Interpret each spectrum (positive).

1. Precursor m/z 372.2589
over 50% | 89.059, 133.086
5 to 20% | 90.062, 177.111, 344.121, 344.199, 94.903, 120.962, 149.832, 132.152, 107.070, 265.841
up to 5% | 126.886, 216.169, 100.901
C16H38NO8+; most likely C16H34O8 as [M+NH4]+. No structure assigned. This scan alone may not settle the call. Retention time: 1.4 min.
Peak formulas, by exact mass: 89.059 = C4H9O2+ | 107.070 = C4H11O3+ | 133.086 = C6H13O3+ | 177.111 = C8H17O4+
Possible structures for C16H34O8 [M+NH4]+ (probability): 0.10 CCOCCOCCOCCOCCOCCOCCOCCO | 0.90 none of these

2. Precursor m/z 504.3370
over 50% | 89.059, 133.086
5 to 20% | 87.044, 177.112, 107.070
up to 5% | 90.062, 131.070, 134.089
C22H50NO11+; most likely C22H46O11 as [M+NH4]+. No structure assigned. Class: Organooxygen compounds. Retention time: 4.2 min.
Peak formulas, by exact mass: 87.044 = C4H7O2+ | 89.059 = C4H9O2+ | 107.070 = C4H11O3+ | 133.086 = C6H13O3+ | 177.112 = C8H17O4+
Possible structures for C22H46O11 [M+NH4]+ (probability): 0.10 CCOCCOCCOCCOCCOCCOCCOCCOCCOCCOCCO | 0.07 OCCOCCOCCOCCOCCCCOCCOCCOCCOCCOCCO | 0.83 none of these

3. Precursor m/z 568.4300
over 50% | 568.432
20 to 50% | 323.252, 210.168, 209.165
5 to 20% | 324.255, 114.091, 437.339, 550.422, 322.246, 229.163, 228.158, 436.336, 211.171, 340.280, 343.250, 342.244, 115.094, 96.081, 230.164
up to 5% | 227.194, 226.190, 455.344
Low-mass fragments fit 114.091 C6H12NO+, 96.081 C6H10N+. No formula scored well. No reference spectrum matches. Retention time: 7.6 min.

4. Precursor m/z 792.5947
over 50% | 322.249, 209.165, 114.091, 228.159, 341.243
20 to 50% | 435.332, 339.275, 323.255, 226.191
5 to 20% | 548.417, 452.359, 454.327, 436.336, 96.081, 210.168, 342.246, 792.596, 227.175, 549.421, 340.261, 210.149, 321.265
Low-mass fragments fit 114.091 C6H12NO+, 96.081 C6H10N+. No formula scored well. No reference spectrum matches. Retention time: 9.0 min.

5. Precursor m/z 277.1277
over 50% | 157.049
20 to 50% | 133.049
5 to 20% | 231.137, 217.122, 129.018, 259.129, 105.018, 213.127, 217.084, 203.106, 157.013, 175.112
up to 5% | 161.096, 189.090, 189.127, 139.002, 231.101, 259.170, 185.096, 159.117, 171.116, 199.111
[M+H]+ of C12H20O7; best candidate, uncertain: Triethyl citrate, CCOC(=O)CC(O)(CC(=O)OCC)C(=O)OCC. Retention time: 9.9 min.
Peak formulas, by exact mass: 105.018 = C3H5O4+ | 129.018 = C5H5O4+ | 133.049 = C5H9O4+ | 157.049 = C7H9O4+ | 161.096 = C11H13O+
Possible structures for C12H20O7 [M+H]+ (probability): 0.61 Triethyl citrate, CCOC(=O)CC(O)(CC(=O)OCC)C(=O)OCC | 0.39 none of these

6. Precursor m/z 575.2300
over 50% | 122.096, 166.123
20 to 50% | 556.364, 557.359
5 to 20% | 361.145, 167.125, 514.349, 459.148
The ion is C24H40NaO14+. This ion alone may not settle the call. Retention time: 10.0 min.

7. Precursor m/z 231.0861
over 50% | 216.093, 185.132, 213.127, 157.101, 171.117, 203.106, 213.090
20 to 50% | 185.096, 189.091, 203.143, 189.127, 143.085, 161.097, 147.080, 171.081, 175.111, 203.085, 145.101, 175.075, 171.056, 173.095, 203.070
No formula scored well. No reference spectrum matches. Retention time: 10.3 min.

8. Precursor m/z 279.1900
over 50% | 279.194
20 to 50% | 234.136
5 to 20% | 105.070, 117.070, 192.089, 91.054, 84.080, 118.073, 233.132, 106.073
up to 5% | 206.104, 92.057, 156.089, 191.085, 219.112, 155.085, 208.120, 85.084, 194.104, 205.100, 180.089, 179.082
Low-mass fragments fit 117.070 C9H9+, 105.070 C8H9+, 91.054 C7H7+, 84.080 C5H10N+. Possible markers: 91.054 (benzyl or tropylium), 84.080 (lysine or pipecolate immonium). No formula scored well. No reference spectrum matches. Retention time: 10.3 min.

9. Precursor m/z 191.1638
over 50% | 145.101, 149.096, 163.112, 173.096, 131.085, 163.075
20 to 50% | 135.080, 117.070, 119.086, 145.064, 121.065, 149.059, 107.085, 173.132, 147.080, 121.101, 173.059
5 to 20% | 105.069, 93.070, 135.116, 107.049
Tentative composition C10H23O3+. This spectrum alone may not be enough to confirm it. Retention time: 10.4 min.

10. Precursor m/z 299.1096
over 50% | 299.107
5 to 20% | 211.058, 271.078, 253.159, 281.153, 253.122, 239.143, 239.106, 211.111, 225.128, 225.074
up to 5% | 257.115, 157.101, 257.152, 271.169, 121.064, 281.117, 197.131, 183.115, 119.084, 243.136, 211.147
Probably not a sample metabolite as such: calcium adduct ion, CaC12H23N2O2S+. Retention time: 10.6 min.

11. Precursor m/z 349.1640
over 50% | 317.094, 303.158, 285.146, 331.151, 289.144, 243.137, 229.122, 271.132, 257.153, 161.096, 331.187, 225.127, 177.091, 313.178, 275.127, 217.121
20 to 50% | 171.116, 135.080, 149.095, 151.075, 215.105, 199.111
C19H25O6+; most likely C19H24O6 as [M+H]+. No structure assigned. Retention time: 10.6 min.
Peak formulas, by exact mass: 135.080 = C9H11O+ | 149.095 = C10H13O+ | 151.075 = C9H11O2+ | 161.096 = C11H13O+ | 171.116 = C13H15+ | 177.091 = C11H13O2+ | 199.111 = C14H15O+ | 225.127 = C16H17O+ | 229.122 = C15H17O2+ | 243.137 = C16H19O2+ | 257.153 = C17H21O2+ | 271.132 = C17H19O3+ | 275.127 = C16H19O4+ | 289.144 = C17H21O4+ | 303.158 = C18H23O4+

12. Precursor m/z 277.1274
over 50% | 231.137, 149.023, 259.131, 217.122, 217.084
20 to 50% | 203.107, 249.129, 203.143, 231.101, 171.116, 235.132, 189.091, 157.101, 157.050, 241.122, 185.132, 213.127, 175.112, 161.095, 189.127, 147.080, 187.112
Low-mass fragments fit 157.101 C12H13+, 157.050 C7H9O4+. No formula scored well. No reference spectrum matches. Retention time: 10.7 min.

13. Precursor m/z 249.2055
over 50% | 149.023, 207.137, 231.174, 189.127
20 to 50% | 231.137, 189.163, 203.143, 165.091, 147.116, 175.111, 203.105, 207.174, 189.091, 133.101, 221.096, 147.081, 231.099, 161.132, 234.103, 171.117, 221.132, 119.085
Tentative composition C13H29O4+. This spectrum alone may not be enough to confirm it. Retention time: 12.7 min.

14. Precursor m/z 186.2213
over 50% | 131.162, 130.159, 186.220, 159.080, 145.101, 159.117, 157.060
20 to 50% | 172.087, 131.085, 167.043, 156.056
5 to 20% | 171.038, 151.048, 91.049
The ion is C12H28N+. Some main peaks are unassigned, so the spectrum may be mixed. Retention time: 13.5 min.

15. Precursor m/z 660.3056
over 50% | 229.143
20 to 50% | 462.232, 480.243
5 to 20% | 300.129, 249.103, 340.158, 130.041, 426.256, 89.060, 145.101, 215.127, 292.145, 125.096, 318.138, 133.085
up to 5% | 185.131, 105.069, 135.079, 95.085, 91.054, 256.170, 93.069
Losses from the precursor: C6H12O6 to 480.243. Low-mass fragments fit 145.101 C11H13+, 125.096 C8H13O+, 89.060 C4H9O2+. No formula scored well. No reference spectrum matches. Retention time: 13.5 min.

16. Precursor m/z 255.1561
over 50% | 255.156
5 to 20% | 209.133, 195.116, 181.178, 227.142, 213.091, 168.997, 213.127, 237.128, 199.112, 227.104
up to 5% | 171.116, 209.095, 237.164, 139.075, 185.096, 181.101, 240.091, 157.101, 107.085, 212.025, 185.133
No formula scored well. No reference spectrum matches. Retention time: 13.6 min.

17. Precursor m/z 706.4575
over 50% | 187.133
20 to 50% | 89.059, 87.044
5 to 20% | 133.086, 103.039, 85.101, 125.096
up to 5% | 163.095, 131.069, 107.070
C32H68NO15+; most likely C32H64O15 as [M+NH4]+. No structure assigned. Retention time: 14.2 min.
Peak formulas, by exact mass: 85.101 = C6H13+ | 87.044 = C4H7O2+ | 89.059 = C4H9O2+ | 103.039 = C4H7O3+ | 125.096 = C8H13O+ | 133.086 = C6H13O3+ | 187.133 = C10H19O3+
Possible structures for C32H64O15 [M+NH4]+ (probability): 0.19 O=C(CCCCCCCO)OCCOCCOCCOCCOCCOCCOCCOCCOCCOCCOCCOCCO (in silico) | 0.81 none of these

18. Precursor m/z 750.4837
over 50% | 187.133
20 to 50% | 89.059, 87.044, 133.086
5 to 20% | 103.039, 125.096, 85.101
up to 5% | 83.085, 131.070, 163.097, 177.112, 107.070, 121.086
Tentative composition C34H72NO16+. Retention time: 14.3 min.
Peak formulas, by exact mass: 85.101 = C6H13+ | 87.044 = C4H7O2+ | 89.059 = C4H9O2+ | 103.039 = C4H7O3+ | 125.096 = C8H13O+ | 133.086 = C6H13O3+ | 187.133 = C10H19O3+
Possible structures for C34H68O16 [M+NH4]+ (probability): 0.15 O=C(CCCCCCCO)OCCOCCOCCOCCOCCOCCOCCOCCOCCOCCOCCOCCOCCO (in silico) | 0.85 none of these

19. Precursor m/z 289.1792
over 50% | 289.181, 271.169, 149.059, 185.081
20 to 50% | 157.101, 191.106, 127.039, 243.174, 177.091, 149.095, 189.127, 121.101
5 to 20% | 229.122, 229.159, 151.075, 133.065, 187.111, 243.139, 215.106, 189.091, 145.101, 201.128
C18H25O3+; most likely C18H24O3 as [M+H]+. No structure assigned. Retention time: 14.7 min.
Peak formulas, by exact mass: 121.101 = C9H13+ | 127.039 = C6H7O3+ | 133.065 = C9H9O+ | 145.101 = C11H13+ | 149.059 = C9H9O2+ | 149.095 = C10H13O+ | 151.075 = C9H11O2+ | 157.101 = C12H13+ | 177.091 = C11H13O2+ | 187.111 = C13H15O+ | 189.091 = C12H13O2+ | 189.127 = C13H17O+ | 191.106 = C12H15O2+ | 215.106 = C14H15O2+ | 229.122 = C15H17O2+ | 229.159 = C16H21O+ | 243.139 = C16H19O2+ | 243.174 = C17H23O+ | 271.169 = C18H23O2+ | 289.181 = precursor

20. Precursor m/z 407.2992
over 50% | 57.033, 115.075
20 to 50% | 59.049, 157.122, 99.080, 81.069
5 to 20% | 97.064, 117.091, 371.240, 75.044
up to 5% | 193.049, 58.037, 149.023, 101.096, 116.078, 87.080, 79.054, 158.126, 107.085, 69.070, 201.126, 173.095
[M+H]+ of C21H42O7; best candidate, uncertain: C=CCOCC(C)OCC(C)OCC(C)OCC(C)OCC(C)OCC(C)O. Class: Organooxygen compounds. Retention time: 15.2 min.
Peak formulas, by exact mass: 57.033 = C3H5O+ | 59.049 = C3H7O+ | 75.044 = C3H7O2+ | 81.069 = C6H9+ | 97.064 = C6H9O+ | 99.080 = C6H11O+ | 115.075 = C6H11O2+ | 117.091 = C6H13O2+ | 157.122 = C9H17O2+
Possible structures for C21H42O7 [M+H]+ (probability): 0.55 C=CCOCC(C)OCC(C)OCC(C)OCC(C)OCC(C)OCC(C)O | 0.45 none of these

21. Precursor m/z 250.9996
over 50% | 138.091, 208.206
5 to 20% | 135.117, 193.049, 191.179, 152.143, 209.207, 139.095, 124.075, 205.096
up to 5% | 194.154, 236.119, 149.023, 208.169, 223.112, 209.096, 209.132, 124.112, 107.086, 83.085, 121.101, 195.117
No formula scored well. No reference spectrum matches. Retention time: 15.3 min.

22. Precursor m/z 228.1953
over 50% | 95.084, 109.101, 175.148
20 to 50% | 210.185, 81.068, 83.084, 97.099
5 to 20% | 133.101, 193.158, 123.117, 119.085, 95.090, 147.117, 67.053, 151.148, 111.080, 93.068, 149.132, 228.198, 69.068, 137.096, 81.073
The ion is C13H26NO2+. Class: Fatty Acyls. Retention time: 15.3 min.
Peak formulas, by exact mass: 109.101 = C8H13+ | 111.080 = C7H11O+ | 119.085 = C9H11+ | 123.117 = C9H15+ | 133.101 = C10H13+ | 147.117 = C11H15+ | 149.132 = C11H17+ | 151.148 = C11H19+ | 175.148 = C13H19+ | 193.158 = C13H21O+ | 210.185 = C13H24NO+ | 228.198 = precursor

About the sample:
Source given for the study: environmental samples
MS platform: Q Exactive
Preparation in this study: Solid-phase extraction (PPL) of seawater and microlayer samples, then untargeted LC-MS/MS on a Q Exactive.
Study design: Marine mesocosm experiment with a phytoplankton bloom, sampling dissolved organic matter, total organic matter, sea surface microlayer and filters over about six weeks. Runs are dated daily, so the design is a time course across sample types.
Material: dissolved organic matter
Extract: solid-phase extraction (PPL)
Setting: seaspray mesocosm
Dataset: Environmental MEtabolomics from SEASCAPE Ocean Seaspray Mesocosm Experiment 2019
